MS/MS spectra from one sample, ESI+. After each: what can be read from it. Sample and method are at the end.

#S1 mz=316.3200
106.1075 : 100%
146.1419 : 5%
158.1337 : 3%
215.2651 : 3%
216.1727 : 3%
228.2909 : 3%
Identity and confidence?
Best ion formula, uncertain: C19H42NO2+. This scan alone may not settle the call. Much of the strong signal is not assigned to this ion. Retention 683 s.

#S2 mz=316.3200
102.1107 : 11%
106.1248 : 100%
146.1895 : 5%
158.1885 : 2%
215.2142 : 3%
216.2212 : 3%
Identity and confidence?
Best ion formula, uncertain: C19H42NO2+. This scan alone may not settle the call. Much of the strong signal is not assigned to this ion. Retention 681 s.

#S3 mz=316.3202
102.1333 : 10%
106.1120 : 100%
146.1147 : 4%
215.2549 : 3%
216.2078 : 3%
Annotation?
Best ion formula, uncertain: C19H42NO2+. This scan alone may not settle the call. Much of the strong signal is not assigned to this ion. Retention 684 s.

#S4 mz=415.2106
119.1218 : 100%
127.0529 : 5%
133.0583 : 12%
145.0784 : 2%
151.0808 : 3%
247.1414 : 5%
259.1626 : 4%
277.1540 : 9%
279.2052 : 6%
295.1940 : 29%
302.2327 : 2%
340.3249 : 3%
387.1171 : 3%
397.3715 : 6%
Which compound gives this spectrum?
Best ion formula, uncertain: C22H32NaO6+. This scan alone may not settle the call. Much of the strong signal is not assigned to this ion. Retention 683 s.

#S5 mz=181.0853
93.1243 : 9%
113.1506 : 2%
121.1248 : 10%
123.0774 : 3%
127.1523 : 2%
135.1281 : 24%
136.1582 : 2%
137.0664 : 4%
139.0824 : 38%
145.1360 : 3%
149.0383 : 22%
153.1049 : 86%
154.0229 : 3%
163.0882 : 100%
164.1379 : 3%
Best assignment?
Best ion formula, uncertain: C10H13O3+. This scan alone may not settle the call. Much of the strong signal is not assigned to this ion. Retention 682 s.

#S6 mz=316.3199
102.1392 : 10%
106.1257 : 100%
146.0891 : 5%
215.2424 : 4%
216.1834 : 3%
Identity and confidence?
Best ion formula, uncertain: C19H42NO2+. This scan alone may not settle the call. Much of the strong signal is not assigned to this ion. Retention 682 s.

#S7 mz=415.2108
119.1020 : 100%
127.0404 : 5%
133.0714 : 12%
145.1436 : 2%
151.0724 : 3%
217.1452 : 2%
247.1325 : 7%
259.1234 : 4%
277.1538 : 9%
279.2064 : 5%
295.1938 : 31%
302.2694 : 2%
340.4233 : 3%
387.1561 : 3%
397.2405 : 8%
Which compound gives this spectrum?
Best ion formula, uncertain: C24H31O6+. This scan alone may not settle the call. Much of the strong signal is not assigned to this ion. Retention 684 s.

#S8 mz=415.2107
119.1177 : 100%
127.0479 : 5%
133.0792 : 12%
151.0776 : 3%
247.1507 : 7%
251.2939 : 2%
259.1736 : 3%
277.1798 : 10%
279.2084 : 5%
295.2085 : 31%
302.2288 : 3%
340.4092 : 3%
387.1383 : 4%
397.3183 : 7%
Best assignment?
Best ion formula, uncertain: C24H31O6+. This scan alone may not settle the call. Much of the strong signal is not assigned to this ion. Retention 682 s.

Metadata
Organism or sample type: Homo sapiens
MS platform: LTQ Orbitrap Velos (Thermo Scientific)
Study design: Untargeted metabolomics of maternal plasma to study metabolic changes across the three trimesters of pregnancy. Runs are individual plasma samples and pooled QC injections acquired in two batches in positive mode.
Run details: material: maternal plasma
Project: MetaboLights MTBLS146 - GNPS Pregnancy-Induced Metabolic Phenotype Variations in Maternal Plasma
Tags: Homo sapiens
